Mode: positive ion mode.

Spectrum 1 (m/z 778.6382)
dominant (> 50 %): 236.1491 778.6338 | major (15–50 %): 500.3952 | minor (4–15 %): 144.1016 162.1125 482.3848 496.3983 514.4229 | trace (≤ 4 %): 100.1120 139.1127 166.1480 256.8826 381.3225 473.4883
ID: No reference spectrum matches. No formula scored well. Small ions: 162.1125 C7H16NO3+, 144.1016 C7H14NO2+. tR 633 s.

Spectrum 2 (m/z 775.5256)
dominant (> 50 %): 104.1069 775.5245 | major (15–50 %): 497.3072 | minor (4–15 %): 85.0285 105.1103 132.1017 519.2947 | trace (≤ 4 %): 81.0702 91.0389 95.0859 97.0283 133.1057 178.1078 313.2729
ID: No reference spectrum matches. No formula scored well. Small ions: 132.1017 C6H14NO2+, 104.1069 C5H14NO+, 97.0283 C5H5O2+, 85.0285 C4H5O2+, 81.0702 C6H9+. Possible markers: 104.1069 (choline). tR 645 s.

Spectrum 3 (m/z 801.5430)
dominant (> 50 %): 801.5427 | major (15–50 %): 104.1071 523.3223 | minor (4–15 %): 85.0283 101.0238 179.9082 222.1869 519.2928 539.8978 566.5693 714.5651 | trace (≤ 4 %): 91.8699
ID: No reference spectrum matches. No formula scored well. Small ions: 104.1071 C5H14NO+, 101.0238 C4H5O3+, 85.0283 C4H5O2+. Possible markers: 104.1071 (choline). tR 647 s.

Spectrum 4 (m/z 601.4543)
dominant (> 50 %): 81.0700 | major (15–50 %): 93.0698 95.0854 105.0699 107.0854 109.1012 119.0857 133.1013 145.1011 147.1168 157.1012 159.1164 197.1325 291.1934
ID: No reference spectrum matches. No formula scored well. Small ions: 159.1164 C12H15+, 157.1012 C12H13+, 147.1168 C11H15+, 145.1011 C11H13+, 133.1013 C10H13+, 119.0857 C9H11+, 109.1012 C8H13+, 107.0854 C8H11+, 105.0699 C8H9+, 95.0854 C7H11+, 93.0698 C7H9+, 81.0700 C6H9+. tR 606 s.

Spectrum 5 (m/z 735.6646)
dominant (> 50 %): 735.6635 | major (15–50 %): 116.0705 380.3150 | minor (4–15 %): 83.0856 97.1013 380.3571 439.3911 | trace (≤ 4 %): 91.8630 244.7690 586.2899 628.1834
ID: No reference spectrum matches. No formula scored well. Small ions: 116.0705 C5H10NO2+, 97.1013 C7H13+, 83.0856 C6H11+. tR 644 s.

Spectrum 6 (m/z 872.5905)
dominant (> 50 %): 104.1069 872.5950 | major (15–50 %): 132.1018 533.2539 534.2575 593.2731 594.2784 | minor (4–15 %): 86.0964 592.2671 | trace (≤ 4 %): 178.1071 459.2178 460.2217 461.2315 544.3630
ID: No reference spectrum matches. No formula scored well. Small ions: 132.1018 C6H14NO2+, 104.1069 C5H14NO+, 86.0964 C5H12N+. Possible markers: 104.1069 (choline). tR 586 s.

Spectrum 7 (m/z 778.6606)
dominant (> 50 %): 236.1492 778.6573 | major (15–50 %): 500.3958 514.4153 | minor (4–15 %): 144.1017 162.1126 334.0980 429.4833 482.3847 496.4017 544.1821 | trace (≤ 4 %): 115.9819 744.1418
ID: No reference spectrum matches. No formula scored well. Small ions: 162.1126 C7H16NO3+, 144.1017 C7H14NO2+. tR 638 s.

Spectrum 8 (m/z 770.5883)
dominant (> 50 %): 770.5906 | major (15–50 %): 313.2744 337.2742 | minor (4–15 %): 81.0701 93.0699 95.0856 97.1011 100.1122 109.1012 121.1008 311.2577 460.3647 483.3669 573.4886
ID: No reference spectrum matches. No formula scored well. Small ions: 121.1008 C9H13+, 109.1012 C8H13+, 100.1122 C6H14N+, 97.1011 C7H13+, 95.0856 C7H11+, 93.0699 C7H9+, 81.0701 C6H9+. tR 648 s.

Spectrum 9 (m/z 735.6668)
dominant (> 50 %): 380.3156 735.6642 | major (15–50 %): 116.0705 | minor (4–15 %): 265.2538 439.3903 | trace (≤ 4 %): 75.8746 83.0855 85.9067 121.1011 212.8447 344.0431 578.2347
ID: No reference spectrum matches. No formula scored well. Small ions: 121.1011 C9H13+, 116.0705 C5H10NO2+, 83.0855 C6H11+. tR 642 s.

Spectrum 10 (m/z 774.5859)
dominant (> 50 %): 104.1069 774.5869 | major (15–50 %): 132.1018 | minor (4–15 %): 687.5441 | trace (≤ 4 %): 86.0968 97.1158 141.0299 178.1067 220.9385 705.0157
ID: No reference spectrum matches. No formula scored well. Small ions: 132.1018 C6H14NO2+, 104.1069 C5H14NO+. Possible markers: 104.1069 (choline). tR 650 s.

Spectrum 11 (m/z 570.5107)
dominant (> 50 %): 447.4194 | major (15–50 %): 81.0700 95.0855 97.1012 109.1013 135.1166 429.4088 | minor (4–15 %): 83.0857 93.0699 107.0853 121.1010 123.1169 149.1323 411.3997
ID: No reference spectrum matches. Candidate ion formulas, none certain: C34H68NO5+ 0.17. Small ions: 149.1323 C11H17+, 135.1166 C10H15+, 123.1169 C9H15+, 121.1010 C9H13+, 109.1013 C8H13+, 107.0853 C8H11+, 97.1012 C7H13+, 95.0855 C7H11+, 93.0699 C7H9+, 83.0857 C6H11+, 81.0700 C6H9+. tR 620 s.

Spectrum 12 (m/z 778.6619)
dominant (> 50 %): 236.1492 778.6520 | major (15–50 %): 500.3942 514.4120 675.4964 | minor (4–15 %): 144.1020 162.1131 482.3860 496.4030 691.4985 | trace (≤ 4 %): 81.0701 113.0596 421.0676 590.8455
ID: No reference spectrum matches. No formula scored well. Small ions: 162.1131 C7H16NO3+, 144.1020 C7H14NO2+. tR 617 s.

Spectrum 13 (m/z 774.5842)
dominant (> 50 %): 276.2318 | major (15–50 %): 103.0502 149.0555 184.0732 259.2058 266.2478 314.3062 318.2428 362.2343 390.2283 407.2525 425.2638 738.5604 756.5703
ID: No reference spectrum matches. No formula scored well. Small ions: 103.0502 C3H7N2O2+. tR 580 s.

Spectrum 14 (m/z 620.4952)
dominant (> 50 %): 334.2408 [C17H36NO3S+] 352.2513 [C17H38NO4S+] | major (15–50 %): 124.0062 [C2H6NO3S+] 602.4816 [C34H68NO5S+ (loss of H2O)] | minor (4–15 %): 81.0701 [C6H9+] 83.0858 [C6H11+] 95.0853 [C7H11+] 97.1013 [C7H13+] 109.1013 [C8H13+] 123.1165 [C9H15+] 252.2690 [C17H34N+] 378.2666 [C19H40NO4S+] 522.4637 584.4720 [C34H66NO4S+ (loss of 2 H2O)]
ID: Tentatively Sulfobacin A, CC(C)CCCCCCCCCCCC(O)CC(=O)NC(CS(=O)(=O)O)C(O)CCCCCCCCCCCC(C)C or a related isomer (C34H69NO6S, [M+H]+). Likely class: Fatty Acyls. Confidence 0.53. tR 604 s.
Structure candidates for C34H69NO6S [M+H]+, most likely first: Sulfobacin A, CC(C)CCCCCCCCCCCC(O)CC(=O)NC(CS(=O)(=O)O)C(O)CCCCCCCCCCCC(C)C: 0.53; CCCCCCCCCCCCCCCC(O)C(=O)NC(CS(=O)(=O)O)C(O)CCCCCCCCCCCCCC: 0.09; none of these: 0.38

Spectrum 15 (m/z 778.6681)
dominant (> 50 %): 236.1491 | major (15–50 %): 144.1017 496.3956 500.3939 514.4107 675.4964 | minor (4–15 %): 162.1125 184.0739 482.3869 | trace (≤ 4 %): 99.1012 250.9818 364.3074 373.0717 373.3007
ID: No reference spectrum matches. No formula scored well. Small ions: 162.1125 C7H16NO3+, 144.1017 C7H14NO2+. tR 595 s.

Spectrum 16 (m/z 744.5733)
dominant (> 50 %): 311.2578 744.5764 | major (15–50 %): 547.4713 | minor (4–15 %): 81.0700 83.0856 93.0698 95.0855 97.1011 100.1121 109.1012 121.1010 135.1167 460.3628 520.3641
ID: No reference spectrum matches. No formula scored well. Small ions: 135.1167 C10H15+, 121.1010 C9H13+, 109.1012 C8H13+, 100.1121 C6H14N+, 97.1011 C7H13+, 95.0855 C7H11+, 93.0698 C7H9+, 83.0856 C6H11+, 81.0700 C6H9+. tR 628 s.

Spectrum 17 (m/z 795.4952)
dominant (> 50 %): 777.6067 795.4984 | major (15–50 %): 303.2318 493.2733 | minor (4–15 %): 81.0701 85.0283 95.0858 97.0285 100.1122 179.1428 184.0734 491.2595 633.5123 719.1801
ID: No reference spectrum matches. No formula scored well. Small ions: 100.1122 C6H14N+, 97.0285 C5H5O2+, 95.0858 C7H11+, 85.0283 C4H5O2+, 81.0701 C6H9+. tR 571 s.

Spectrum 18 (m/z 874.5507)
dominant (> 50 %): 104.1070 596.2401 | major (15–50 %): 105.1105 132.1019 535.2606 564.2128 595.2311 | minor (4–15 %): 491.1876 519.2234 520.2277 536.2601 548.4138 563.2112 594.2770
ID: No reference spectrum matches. No formula scored well. Small ions: 132.1019 C6H14NO2+, 104.1070 C5H14NO+. Possible markers: 104.1070 (choline). tR 580 s.

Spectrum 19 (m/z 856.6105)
dominant (> 50 %): 856.6077 [precursor] | minor (4–15 %): 79.0545 [C6H7+] 91.0542 [C7H7+] 100.1121 [C6H14N+] 144.1020 [C7H14NO2+] 162.1125 [C7H16NO3+] 528.3688 [C32H50NO5+] 546.3798 [C32H52NO6+] 753.5315 [C49H71NO5+•] 824.5989 | trace (≤ 4 %): 93.0700 [C7H9+] 105.0697 [C8H9+] 107.0860 [C8H11+] 339.1502
ID: Ion formula probably C54H82NO7+. tR 593 s.

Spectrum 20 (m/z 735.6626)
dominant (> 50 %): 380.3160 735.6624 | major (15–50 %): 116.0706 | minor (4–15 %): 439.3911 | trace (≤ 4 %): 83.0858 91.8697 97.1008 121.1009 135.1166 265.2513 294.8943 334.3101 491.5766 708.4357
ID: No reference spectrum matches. Candidate ion formulas, none certain: C45H87N2O5+ 0.21. Small ions: 135.1166 C10H15+, 116.0706 C5H10NO2+, 97.1008 C7H13+, 83.0858 C6H11+. tR 648 s.

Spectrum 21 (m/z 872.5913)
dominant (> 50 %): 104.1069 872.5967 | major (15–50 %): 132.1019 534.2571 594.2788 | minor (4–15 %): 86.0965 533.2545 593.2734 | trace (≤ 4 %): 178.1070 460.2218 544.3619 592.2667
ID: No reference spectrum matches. No formula scored well. Small ions: 132.1019 C6H14NO2+, 104.1069 C5H14NO+, 86.0965 C5H12N+. Possible markers: 104.1069 (choline). tR 582 s.

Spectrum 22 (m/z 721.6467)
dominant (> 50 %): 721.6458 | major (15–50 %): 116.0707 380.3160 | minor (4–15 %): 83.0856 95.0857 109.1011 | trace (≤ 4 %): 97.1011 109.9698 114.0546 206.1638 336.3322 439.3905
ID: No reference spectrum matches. Candidate ion formulas, none certain: C44H85N2O5+ 0.36. Small ions: 116.0707 C5H10NO2+, 114.0546 C5H8NO2+, 109.1011 C8H13+, 97.1011 C7H13+, 95.0857 C7H11+, 83.0856 C6H11+. tR 574 s.

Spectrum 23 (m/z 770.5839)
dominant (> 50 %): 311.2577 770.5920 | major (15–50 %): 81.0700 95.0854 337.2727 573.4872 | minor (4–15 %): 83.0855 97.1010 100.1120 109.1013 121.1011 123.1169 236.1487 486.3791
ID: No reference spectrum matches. No formula scored well. Small ions: 123.1169 C9H15+, 121.1011 C9H13+, 109.1013 C8H13+, 100.1120 C6H14N+, 97.1010 C7H13+, 95.0854 C7H11+, 83.0855 C6H11+, 81.0700 C6H9+. tR 634 s.

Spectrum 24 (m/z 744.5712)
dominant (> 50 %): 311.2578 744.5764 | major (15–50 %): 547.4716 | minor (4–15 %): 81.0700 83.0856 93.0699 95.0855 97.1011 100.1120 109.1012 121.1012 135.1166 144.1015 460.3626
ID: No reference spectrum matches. Candidate ion formulas, none certain: C38H79N3NaO9+ 0.39. Small ions: 135.1166 C10H15+, 121.1012 C9H13+, 100.1120 C6H14N+, 97.1011 C7H13+, 95.0855 C7H11+, 93.0699 C7H9+, 83.0856 C6H11+, 81.0700 C6H9+. tR 629 s.

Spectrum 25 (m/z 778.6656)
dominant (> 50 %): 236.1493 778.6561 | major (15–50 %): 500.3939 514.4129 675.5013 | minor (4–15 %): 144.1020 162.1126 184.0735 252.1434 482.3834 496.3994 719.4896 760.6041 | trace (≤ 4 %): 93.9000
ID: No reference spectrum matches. No formula scored well. Small ions: 162.1126 C7H16NO3+, 144.1020 C7H14NO2+. tR 589 s.

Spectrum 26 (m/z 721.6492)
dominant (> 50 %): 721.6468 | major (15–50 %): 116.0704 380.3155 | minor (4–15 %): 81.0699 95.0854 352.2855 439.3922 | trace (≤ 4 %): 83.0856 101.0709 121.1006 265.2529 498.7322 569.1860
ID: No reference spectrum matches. No formula scored well. Small ions: 121.1006 C9H13+, 116.0704 C5H10NO2+, 95.0854 C7H11+, 83.0856 C6H11+, 81.0699 C6H9+. tR 577 s.

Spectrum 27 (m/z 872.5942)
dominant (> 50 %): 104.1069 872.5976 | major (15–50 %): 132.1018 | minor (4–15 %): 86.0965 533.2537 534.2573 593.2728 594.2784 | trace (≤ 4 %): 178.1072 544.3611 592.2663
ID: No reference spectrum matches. No formula scored well. Small ions: 132.1018 C6H14NO2+, 104.1069 C5H14NO+, 86.0965 C5H12N+. Possible markers: 104.1069 (choline). tR 583 s.

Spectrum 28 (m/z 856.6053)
dominant (> 50 %): 856.6069 [precursor] | minor (4–15 %): 79.0545 [C6H7+] 91.0543 [C7H7+] 93.0699 [C7H9+] 100.1122 [C6H14N+] 144.1019 [C7H14NO2+] 162.1125 [C7H16NO3+] 528.3671 [C32H50NO5+] 546.3768 [C32H52NO6+] 753.5289 824.6022 | trace (≤ 4 %): 105.0703 [C8H9+] 117.0701 [C9H9+] 253.8138
ID: Ion formula probably C54H82NO7+. tR 595 s.

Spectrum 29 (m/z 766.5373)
dominant (> 50 %): 95.0855 [C7H11+] 236.1492 [C10H22NO5+] 335.2577 [C21H35O3+] | major (15–50 %): 81.0699 [C6H9+] 91.0545 [C7H7+] 109.1010 [C8H13+] 121.1014 [C9H13+] 133.1014 [C10H13+] 309.2416 [C19H33O3+] 311.2592 [C19H35O3+] 337.2730 [C21H37O3+] 484.3977 [C28H54NO5+] 500.3940 502.4039 [C28H57NO4P+]
ID: C43H77NO8P+; most likely C43H76NO8P as [M+H]+. No structure assigned. Likely class: Glycerophospholipids. This scan alone may not settle the call. Confidence 0.92. tR 582 s.

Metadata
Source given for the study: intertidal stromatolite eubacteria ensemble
MS platform: Q Exactive
Study design: Stromatolite substrate cores from an intertidal barrage pool were sampled in triplicate at flagged sites over two days, with a few samples from a second site. The study profiles metabolites by depth in the core and by pool region, paired with water DOM samples.
Preparation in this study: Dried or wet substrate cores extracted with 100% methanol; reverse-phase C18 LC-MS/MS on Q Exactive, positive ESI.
Core depth: top
Method: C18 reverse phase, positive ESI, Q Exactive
Material: stromatolite substrate core
Extract: methanol (100%)
Data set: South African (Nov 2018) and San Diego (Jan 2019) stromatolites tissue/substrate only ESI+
